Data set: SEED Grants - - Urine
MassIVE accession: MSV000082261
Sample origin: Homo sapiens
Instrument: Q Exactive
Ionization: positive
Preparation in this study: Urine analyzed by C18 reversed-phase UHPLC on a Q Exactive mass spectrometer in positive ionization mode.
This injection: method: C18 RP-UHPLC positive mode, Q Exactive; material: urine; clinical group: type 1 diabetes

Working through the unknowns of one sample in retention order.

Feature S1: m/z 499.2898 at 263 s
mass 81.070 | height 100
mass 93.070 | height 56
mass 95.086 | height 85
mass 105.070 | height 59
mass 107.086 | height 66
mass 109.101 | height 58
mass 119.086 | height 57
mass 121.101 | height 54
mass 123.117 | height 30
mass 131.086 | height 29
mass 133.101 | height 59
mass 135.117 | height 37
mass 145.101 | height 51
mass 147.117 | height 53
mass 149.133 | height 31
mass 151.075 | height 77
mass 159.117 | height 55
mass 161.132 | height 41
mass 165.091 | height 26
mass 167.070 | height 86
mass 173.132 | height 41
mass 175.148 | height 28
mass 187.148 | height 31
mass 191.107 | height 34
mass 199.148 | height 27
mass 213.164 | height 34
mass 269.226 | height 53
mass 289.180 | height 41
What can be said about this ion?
C26H43O9+; most likely C26H42O9 as [M+H]+. No structure assigned.
Annotated peaks: 81.070 C6H9+ | 93.070 C7H9+ | 95.086 C7H11+ | 105.070 C8H9+ | 107.086 C8H11+ | 109.101 C8H13+ | 119.086 C9H11+ | 121.101 C9H13+ | 123.117 C9H15+ | 131.086 C10H11+ | 133.101 C10H13+ | 135.117 C10H15+ | 145.101 C11H13+ | 147.117 C11H15+ | 149.133 C11H17+ | 151.075 C9H11O2+ | 159.117 C12H15+ | 161.132 C12H17+ | 165.091 C10H13O2+ | 167.070 C9H11O3+ | 173.132 C13H17+ | 175.148 C13H19+ | 187.148 C14H19+ | 191.107 C12H15O2+ | 199.148 C15H19+ | 213.164 C16H21+ | 269.226 C20H29+ | 289.180 C18H25O3+

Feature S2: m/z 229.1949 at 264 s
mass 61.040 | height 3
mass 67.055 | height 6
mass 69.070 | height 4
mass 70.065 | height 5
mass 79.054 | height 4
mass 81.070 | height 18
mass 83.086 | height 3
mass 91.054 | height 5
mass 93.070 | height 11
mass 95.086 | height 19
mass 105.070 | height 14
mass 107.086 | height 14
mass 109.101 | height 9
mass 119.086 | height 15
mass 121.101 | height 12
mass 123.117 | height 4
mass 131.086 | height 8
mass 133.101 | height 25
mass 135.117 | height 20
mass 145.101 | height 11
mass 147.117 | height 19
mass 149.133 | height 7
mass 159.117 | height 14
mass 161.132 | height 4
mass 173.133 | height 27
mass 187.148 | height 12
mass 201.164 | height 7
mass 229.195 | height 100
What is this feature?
Neutral losses: C2H4 to 201.164, C3H6 to 187.148, C4H8 to 173.133, C5H8 to 161.132. By mass alone: 173.133 C13H17+, 161.132 C12H17+, 159.117 C12H15+, 149.133 C11H17+, 147.117 C11H15+, 145.101 C11H13+, 135.117 C10H15+, 133.101 C10H13+, 131.086 C10H11+, 123.117 C9H15+, 121.101 C9H13+, 119.086 C9H11+, 109.101 C8H13+, 107.086 C8H11+, 105.070 C8H9+, 95.086 C7H11+, 93.070 C7H9+, 91.054 C7H7+, 83.086 C6H11+, 81.070 C6H9+, 79.054 C6H7+, 69.070 C5H9+, 67.055 C5H7+. Possible markers: 91.054 (benzyl or tropylium). No confident formula. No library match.

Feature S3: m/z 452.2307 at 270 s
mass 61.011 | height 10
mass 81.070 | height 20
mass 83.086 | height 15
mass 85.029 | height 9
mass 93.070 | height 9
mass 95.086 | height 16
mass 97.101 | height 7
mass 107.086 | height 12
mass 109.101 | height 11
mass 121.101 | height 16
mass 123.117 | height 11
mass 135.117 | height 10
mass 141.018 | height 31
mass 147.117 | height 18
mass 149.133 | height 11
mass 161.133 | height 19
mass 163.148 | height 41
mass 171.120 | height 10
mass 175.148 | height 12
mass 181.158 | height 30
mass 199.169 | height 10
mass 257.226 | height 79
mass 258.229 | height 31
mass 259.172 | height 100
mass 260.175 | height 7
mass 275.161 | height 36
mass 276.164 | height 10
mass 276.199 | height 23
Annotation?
Neutral losses: C6H8O6 to 276.199. By mass alone: 163.148 C12H19+, 161.133 C12H17+, 149.133 C11H17+, 147.117 C11H15+, 141.018 C6H5O4+, 135.117 C10H15+, 123.117 C9H15+, 121.101 C9H13+, 109.101 C8H13+, 107.086 C8H11+, 97.101 C7H13+, 95.086 C7H11+, 93.070 C7H9+, 85.029 C4H5O2+, 83.086 C6H11+, 81.070 C6H9+. No confident formula. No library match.

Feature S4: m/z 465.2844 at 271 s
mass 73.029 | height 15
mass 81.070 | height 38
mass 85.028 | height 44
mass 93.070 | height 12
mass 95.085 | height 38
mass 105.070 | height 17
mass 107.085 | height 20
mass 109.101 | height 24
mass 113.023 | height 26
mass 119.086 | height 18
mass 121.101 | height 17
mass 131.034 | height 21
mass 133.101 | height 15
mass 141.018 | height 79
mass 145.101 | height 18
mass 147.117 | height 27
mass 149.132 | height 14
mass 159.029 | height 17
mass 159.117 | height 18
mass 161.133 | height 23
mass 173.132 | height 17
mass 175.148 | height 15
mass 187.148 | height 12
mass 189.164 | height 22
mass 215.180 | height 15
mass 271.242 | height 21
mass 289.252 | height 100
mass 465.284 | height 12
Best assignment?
Ion formula probably C26H41O7+.
Annotated peaks: 73.029 C3H5O2+ | 81.070 C6H9+ | 85.028 C4H5O2+ | 93.070 C7H9+ | 95.085 C7H11+ | 105.070 C8H9+ | 107.085 C8H11+ | 109.101 C8H13+ | 113.023 C5H5O3+ | 119.086 C9H11+ | 121.101 C9H13+ | 131.034 C5H7O4+ | 133.101 C10H13+ | 141.018 C6H5O4+ | 145.101 C11H13+ | 147.117 C11H15+ | 149.132 C11H17+ | 159.029 C6H7O5+ | 159.117 C12H15+ | 161.133 C12H17+ | 173.132 C13H17+ | 175.148 C13H19+ | 187.148 C14H19+ | 189.164 C14H21+ | 215.180 C16H23+ | 271.242 C20H31+ loss of C6H10O7 | 289.252 C20H33O+ loss of C6H8O6 | 465.284 C26H41O7+ precursor

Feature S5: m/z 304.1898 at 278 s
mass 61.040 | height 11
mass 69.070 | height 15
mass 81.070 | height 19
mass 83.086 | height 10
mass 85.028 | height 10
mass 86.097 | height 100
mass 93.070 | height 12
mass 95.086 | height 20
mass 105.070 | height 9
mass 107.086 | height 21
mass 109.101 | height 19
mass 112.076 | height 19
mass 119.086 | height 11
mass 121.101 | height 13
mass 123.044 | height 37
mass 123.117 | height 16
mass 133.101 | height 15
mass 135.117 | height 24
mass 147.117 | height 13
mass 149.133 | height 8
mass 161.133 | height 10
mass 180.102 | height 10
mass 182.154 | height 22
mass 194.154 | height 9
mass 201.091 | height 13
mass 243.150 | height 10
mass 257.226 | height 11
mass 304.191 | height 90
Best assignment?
Ion formula probably C18H26NO3+.
Annotated peaks: 69.070 C5H9+ | 81.070 C6H9+ | 83.086 C6H11+ | 85.028 C4H5O2+ | 86.097 C5H12N+ | 93.070 C7H9+ | 95.086 C7H11+ | 105.070 C8H9+ loss of C10H17NO3 | 107.086 C8H11+ loss of C10H15NO3 | 109.101 C8H13+ loss of C10H13NO3 | 112.076 C6H10NO+ loss of C12H16O2 | 119.086 C9H11+ loss of C9H15NO3 | 121.101 C9H13+ loss of C9H13NO3 | 123.044 C7H7O2+ loss of C11H19NO | 123.117 C9H15+ loss of C9H11NO3 | 133.101 C10H13+ loss of C8H13NO3 | 135.117 C10H15+ loss of C8H11NO3 | 147.117 C11H15+ loss of C7H11NO3 | 149.133 C11H17+ loss of C7H9NO3 | 161.133 C12H17+ loss of C6H9NO3 | 180.102 C10H14NO2+ loss of C8H12O | 182.154 C11H20NO+ loss of C7H6O2 | 194.154 C12H20NO+ loss of C6H6O2 | 201.091 C13H13O2+ loss of C5H13NO | 304.191 C18H26NO3+ precursor

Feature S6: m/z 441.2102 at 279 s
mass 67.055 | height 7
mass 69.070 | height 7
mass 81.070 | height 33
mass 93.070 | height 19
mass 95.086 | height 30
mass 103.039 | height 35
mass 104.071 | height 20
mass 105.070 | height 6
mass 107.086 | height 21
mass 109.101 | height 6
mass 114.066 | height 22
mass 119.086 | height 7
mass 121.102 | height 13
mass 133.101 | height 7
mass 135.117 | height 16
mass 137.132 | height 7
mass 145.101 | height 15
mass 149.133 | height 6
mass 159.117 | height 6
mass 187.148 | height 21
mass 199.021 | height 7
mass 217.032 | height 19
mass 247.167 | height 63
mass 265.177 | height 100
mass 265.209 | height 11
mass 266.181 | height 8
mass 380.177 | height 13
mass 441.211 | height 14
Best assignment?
Ion formula probably C20H34NaO9+. This scan alone may not settle the call.
Annotated peaks: 67.055 C5H7+ | 69.070 C5H9+ | 81.070 C6H9+ | 93.070 C7H9+ | 95.086 C7H11+ | 103.039 C4H7O3+ | 105.070 C8H9+ | 107.086 C8H11+ | 109.101 C8H13+ | 119.086 C9H11+ | 121.102 C9H13+ | 133.101 C10H13+ | 135.117 C10H15+ | 137.132 C10H17+ | 145.101 C11H13+ | 149.133 C11H17+ | 159.117 C12H15+ | 187.148 C14H19+ | 199.021 C6H8NaO6+ | 217.032 C6H10NaO7+ | 247.167 C14H24NaO2+ loss of C6H10O7 | 265.177 C14H26NaO3+ loss of C6H8O6 | 441.211 C20H34NaO9+ precursor

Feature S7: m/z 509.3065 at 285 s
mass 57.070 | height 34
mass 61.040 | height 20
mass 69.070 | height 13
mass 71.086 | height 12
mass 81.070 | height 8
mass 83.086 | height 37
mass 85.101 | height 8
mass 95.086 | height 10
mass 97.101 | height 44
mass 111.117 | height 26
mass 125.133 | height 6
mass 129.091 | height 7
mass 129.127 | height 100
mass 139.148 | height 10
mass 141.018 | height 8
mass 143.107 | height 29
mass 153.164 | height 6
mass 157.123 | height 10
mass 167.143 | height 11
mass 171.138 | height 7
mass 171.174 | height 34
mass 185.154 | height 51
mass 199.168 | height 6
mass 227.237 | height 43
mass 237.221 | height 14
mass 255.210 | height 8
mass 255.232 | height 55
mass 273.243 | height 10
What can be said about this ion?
By mass alone: 171.174 C11H23O+, 171.138 C10H19O2+, 167.143 C11H19O+, 157.123 C9H17O2+, 153.164 C11H21+, 143.107 C8H15O2+, 139.148 C10H19+, 129.127 C8H17O+, 129.091 C7H13O2+, 125.133 C9H17+, 111.117 C8H15+, 97.101 C7H13+, 95.086 C7H11+, 85.101 C6H13+, 83.086 C6H11+, 81.070 C6H9+, 71.086 C5H11+, 69.070 C5H9+, 57.070 C4H9+. Formula candidates: C23H45N2O10+ 0.34. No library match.

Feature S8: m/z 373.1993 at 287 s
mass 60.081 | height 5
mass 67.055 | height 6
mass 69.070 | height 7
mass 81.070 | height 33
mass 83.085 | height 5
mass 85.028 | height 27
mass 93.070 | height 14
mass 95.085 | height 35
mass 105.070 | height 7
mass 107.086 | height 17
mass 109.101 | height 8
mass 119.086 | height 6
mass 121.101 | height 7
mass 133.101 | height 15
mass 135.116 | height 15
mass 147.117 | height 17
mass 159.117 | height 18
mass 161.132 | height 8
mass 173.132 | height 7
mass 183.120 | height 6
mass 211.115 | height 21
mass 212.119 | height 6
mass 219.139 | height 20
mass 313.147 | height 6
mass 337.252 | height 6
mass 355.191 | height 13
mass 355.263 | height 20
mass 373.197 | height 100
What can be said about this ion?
C20H30NaO5+; most likely C20H30O5 as [M+Na]+. No structure assigned. This scan alone may not settle the call.
Annotated peaks: 67.055 C5H7+ | 69.070 C5H9+ | 81.070 C6H9+ | 83.085 C6H11+ | 85.028 C4H5O2+ | 93.070 C7H9+ | 95.085 C7H11+ | 105.070 C8H9+ | 107.086 C8H11+ | 109.101 C8H13+ | 119.086 C9H11+ | 121.101 C9H13+ | 133.101 C10H13+ | 135.116 C10H15+ | 147.117 C11H15+ | 159.117 C12H15+ | 161.132 C12H17+ | 173.132 C13H17+ | 219.139 C14H19O2+ loss of C6H11NaO3 | 373.197 C20H30NaO5+ precursor
